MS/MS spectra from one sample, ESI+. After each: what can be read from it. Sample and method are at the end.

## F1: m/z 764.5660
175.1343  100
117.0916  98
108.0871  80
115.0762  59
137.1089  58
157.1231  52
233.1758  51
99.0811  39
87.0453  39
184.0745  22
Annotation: A weak lead: PC O-36:6, C44H78NO7P, [M+H]+. A better scan would help confirm this. Estimated probability 0.64. Retention 578 s.
Peak assignments: 87.0453: C4H7O2+; 99.0811: C6H11O+; 115.0762: C6H11O2+; 117.0916: C6H13O2+; 157.1231: C9H17O2+; 175.1343: C9H19O3+; 184.0745: C5H15NO4P+; 233.1758: C12H25O4+

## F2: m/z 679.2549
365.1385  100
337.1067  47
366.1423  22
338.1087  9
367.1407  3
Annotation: Formula candidates: C40H39O10+ 0.12. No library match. Retention 581 s.

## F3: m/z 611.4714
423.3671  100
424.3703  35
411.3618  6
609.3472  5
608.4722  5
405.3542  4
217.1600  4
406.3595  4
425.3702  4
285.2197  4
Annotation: C39H63O5+; most likely C39H62O5 as [M+H]+. No structure assigned. Estimated probability 0.88. Retention 583 s.
Peak assignments: 405.3542: C30H45+; 411.3618: C29H47O+; 423.3671: C30H47O+

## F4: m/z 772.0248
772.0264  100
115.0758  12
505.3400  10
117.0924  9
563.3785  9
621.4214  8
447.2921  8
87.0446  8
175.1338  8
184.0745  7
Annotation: Fragments with one fitting formula: 87.0446 C4H7O2+. No formula scored well. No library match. Retention 584 s.

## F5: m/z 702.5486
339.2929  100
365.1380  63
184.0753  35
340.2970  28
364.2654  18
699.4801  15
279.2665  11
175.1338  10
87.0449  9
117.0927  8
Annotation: Best ion formula, uncertain: C39H77NO7P+. A better scan would help confirm this. Estimated probability 0.74. Retention 585 s.
Peak assignments: 87.0449: C4H7O2+; 117.0927: C6H13O2+; 175.1338: C9H19O3+; 279.2665: C19H35O+; 339.2929: C21H39O3+

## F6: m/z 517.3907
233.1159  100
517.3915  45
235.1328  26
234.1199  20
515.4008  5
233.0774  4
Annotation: C30H54NaO5+; most likely C30H54O5 as [M+Na]+. No structure assigned. A better scan would help confirm this. Estimated probability 0.81. Retention 586 s.
Peak assignments: 233.0774: C11H14NaO4+; 517.3915: C30H54NaO5+ (precursor)

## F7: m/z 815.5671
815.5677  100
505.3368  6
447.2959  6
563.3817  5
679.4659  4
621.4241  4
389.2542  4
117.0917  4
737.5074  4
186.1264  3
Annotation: Best ion formula, uncertain: C46H81NaO8P+. This ion alone may not settle the call. Estimated probability 0.69. Retention 592 s.
Peak assignments: 117.0917: C6H13O2+; 563.3817: C31H57NaO5P+; 737.5074: C40H75NaO8P+ (loss of C6H6); 815.5677: C46H81NaO8P+ (precursor)

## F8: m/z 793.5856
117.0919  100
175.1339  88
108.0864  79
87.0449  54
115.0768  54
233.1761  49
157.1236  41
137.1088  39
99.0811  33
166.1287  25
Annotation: Fragments with one fitting formula: 137.1088 C8H13N2+, 87.0449 C4H7O2+. No formula scored well. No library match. Retention 593 s.

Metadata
Organism: Homo sapiens
Instrument: maXis
Preparation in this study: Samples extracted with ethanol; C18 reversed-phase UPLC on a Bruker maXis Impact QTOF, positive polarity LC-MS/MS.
Material: oral cavity swab
Clinical group: healthy late preterm infant
Method: C18 RP-UPLC maXis Impact positive mode
